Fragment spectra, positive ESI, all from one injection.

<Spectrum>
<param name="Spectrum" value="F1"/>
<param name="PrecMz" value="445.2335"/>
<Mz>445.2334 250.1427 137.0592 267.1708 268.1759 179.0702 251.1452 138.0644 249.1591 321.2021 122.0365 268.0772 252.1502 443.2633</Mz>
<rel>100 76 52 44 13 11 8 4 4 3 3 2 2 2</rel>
<assignment>"C24H33N2O6+ (precursor)" "C14H20NO3+" "C8H9O2+" "C14H23N2O3+" "" "C10H11O3+" "" "" "C14H21N2O2+" "" "" "" "" ""</assignment>
</Spectrum>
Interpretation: Tentatively JBIR-94, COc1cc(CCC(=O)NCCCCNC(=O)CCc2ccc(O)c(OC)c2)ccc1O (C24H32N2O6, [M+H]+). Class: Phenols. Confidence 0.65. Eluted at 188 s.
Structure candidates for C24H32N2O6 [M+H]+, most likely first: JBIR-94, COc1cc(CCC(=O)NCCCCNC(=O)CCc2ccc(O)c(OC)c2)ccc1O, p=65%; not listed, p=35%

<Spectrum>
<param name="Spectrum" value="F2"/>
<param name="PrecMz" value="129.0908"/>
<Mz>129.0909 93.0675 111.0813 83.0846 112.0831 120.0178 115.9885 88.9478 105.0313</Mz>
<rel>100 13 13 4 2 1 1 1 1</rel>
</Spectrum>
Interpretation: Ion formula C7H13O2+; adduct and structure open. A better scan would help confirm this. Eluted at 195 s.

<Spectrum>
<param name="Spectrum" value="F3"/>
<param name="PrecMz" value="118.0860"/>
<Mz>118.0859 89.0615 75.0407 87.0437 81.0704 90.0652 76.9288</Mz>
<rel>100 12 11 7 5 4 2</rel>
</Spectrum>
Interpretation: Tentative composition C5H12NO2+. A better scan would help confirm this. Eluted at 196 s.

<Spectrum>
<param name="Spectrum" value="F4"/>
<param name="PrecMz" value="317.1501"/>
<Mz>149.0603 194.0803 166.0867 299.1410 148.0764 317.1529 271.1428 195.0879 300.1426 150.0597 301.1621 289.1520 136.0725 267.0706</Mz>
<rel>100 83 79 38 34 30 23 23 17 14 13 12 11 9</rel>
<assignment>"C9H9O2+" "C10H12NO3+" "C9H12NO2+" "" "" "" "C16H19N2O2+" "C10H13NO3+•" "" "" "" "" "" ""</assignment>
</Spectrum>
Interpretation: Ion formula C17H21N2O4+; adduct and structure open. A better scan would help confirm this. Confidence 0.96. Eluted at 197 s.

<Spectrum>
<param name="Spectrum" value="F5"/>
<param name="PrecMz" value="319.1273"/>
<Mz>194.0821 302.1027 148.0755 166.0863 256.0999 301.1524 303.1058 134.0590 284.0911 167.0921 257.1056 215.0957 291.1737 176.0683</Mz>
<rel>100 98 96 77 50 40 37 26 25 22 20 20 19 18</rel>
<assignment>"" "C16H16NO5+" "C9H10NO+" "C9H12NO2+" "" "" "" "C8H8NO+" "C16H14NO4+" "" "" "" "" ""</assignment>
</Spectrum>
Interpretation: Tentative composition C16H19N2O5+. A better scan would help confirm this. Confidence 0.75. Eluted at 199 s.

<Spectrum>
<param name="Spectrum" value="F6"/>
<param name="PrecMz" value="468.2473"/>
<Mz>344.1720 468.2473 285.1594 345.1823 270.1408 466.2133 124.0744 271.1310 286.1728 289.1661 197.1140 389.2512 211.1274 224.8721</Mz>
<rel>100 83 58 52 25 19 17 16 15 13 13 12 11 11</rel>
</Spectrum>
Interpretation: No annotation. Eluted at 205 s.

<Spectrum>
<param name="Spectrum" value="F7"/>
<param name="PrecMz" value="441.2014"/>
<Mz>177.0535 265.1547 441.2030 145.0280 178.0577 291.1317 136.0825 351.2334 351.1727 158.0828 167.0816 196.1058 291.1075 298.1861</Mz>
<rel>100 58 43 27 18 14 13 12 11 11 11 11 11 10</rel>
<assignment>"C10H9O3+" "C14H21N2O3+" "C24H29N2O6+ (precursor)" "C9H5O2+" "" "C15H19N2O4+" "" "" "" "C10H10N2+•" "C8H11N2O2+" "" "" ""</assignment>
</Spectrum>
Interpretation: [M+H]+ of C24H28N2O6; probably Diferuloyl putrescine, COc1cc(C=CC(=O)NCCCCNC(=O)C=Cc2ccc(O)c(OC)c2)ccc1O or a near isomer. Class: Cinnamic acids and derivatives. Confidence 0.74. Eluted at 210 s.
Structure candidates for C24H28N2O6 [M+H]+, most likely first: Diferuloyl putrescine, COc1cc(C=CC(=O)NCCCCNC(=O)C=Cc2ccc(O)c(OC)c2)ccc1O, p=45%; COc1ccc(C=CC(=O)NCCCCNC(=O)C=Cc2ccc(OC)c(O)c2)cc1O, p=8%; not listed, p=47%

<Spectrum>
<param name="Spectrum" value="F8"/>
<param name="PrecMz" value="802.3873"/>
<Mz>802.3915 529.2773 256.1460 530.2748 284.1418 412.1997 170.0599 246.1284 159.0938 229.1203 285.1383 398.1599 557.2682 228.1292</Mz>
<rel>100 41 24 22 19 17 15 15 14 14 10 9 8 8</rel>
<assignment>"C40H52N9O9+ (precursor)" "" "" "" "" "" "C11H8NO+" "C18H16N+" "" "" "" "" "" "C5H18N5O5+"</assignment>
</Spectrum>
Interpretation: C40H52N9O9+; most likely C40H51N9O9 as [M+H]+. No structure assigned. Class: Carboxylic acids and derivatives. A better scan would help confirm this. Confidence 0.86. Eluted at 211 s.
Structure candidates for C40H51N9O9 [M+H]+, most likely first: CC(C)C(NC(=O)C(CCC(N)=O)NC(=O)C(Cc1c[nH]c2ccccc12)NC(=O)C1CCCN1C(=O)C(Cc1c[nH]c2ccccc12)NC(=O)C(N)CO)C(=O)O (in silico), p=14%; not listed, p=86%

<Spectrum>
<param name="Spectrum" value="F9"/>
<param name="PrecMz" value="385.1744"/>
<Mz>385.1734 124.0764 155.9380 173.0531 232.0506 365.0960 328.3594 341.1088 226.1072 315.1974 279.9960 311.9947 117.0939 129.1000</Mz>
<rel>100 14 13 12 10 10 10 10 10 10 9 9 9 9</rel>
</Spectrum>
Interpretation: Tentative composition C21H25N2O5+. A better scan would help confirm this. Eluted at 214 s.

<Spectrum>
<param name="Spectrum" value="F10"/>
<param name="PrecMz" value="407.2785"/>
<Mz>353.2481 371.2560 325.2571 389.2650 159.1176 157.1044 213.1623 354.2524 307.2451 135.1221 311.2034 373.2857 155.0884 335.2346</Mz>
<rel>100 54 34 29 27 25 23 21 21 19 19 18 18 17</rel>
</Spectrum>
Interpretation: C24H39O5+; most likely C24H38O5 as [M+H]+. No structure assigned. Eluted at 219 s.

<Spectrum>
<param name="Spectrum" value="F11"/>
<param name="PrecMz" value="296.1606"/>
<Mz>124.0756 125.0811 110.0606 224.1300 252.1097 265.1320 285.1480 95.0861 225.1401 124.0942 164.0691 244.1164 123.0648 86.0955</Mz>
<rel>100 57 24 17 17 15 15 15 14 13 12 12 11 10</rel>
<assignment>"C7H10NO+" "" "C6H8NO+" "" "C12H16N2O4+•" "" "" "C7H11+" "" "" "" "" "C4H11O4+" "C5H12N+"</assignment>
</Spectrum>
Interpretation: Tentative composition C14H22N3O4+. Confidence 0.64. Eluted at 220 s.

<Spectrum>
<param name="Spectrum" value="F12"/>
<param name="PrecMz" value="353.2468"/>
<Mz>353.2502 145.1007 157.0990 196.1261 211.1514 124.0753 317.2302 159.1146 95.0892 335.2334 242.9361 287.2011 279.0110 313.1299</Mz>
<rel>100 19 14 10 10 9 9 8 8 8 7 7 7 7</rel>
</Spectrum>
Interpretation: Low-mass fragments fit 145.1007 C11H13+. Eluted at 222 s.

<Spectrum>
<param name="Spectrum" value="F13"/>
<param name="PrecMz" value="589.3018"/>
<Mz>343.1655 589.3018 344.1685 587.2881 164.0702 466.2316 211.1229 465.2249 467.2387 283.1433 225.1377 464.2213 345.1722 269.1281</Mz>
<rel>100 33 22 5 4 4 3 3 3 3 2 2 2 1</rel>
<assignment>"C19H23N2O4+" "C33H41N4O6+ (precursor)" "" "" "" "" "" "" "" "" "" "" "" ""</assignment>
</Spectrum>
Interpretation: Tentatively C=CC1=C(C)C(CC2=NC(=Cc3[nH]c(CC4NC(=O)C(C)=C4CC)c(C)c3CCC(=O)O)C(CCC(=O)O)=C2C)NC1=O (C33H40N4O6, [M+H]+). Class: Tetrapyrroles and derivatives. Confidence 0.59. Eluted at 223 s.
Structure candidates for C33H40N4O6 [M+H]+, most likely first: C=CC1=C(C)C(CC2=NC(=Cc3[nH]c(CC4NC(=O)C(C)=C4CC)c(C)c3CCC(=O)O)C(CCC(=O)O)=C2C)NC1=O, p=59%; not listed, p=41%

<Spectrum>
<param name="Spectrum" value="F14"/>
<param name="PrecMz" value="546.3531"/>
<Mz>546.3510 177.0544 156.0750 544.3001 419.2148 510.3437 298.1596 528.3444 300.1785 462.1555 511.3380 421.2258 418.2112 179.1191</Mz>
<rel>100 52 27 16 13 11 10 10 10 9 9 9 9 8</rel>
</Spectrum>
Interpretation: Tentative composition C30H48N3O6+. A better scan would help confirm this. Eluted at 227 s.

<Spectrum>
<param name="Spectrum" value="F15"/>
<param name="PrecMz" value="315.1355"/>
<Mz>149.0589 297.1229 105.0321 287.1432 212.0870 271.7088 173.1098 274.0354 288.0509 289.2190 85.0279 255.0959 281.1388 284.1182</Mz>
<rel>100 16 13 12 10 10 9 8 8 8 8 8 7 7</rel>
<assignment>"C9H9O2+" "C17H17N2O3+" "" "" "" "" "" "" "" "" "C4H5O2+" "" "" ""</assignment>
</Spectrum>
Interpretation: C17H19N2O4+; most likely C17H18N2O4 as [M+H]+. No structure assigned. A better scan would help confirm this. Confidence 0.85. Eluted at 231 s.

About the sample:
Source: Homo sapiens
Mass spectrometer: impact
Study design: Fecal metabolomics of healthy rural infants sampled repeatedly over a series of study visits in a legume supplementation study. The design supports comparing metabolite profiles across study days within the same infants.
Extract: ethanol-water (9:1)
Method: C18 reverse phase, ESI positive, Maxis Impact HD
Material: feces
Time: day 12
Clinical group: healthy
Title: Malawi Legume Study
Keywords: Stool, metabolomics
Accession: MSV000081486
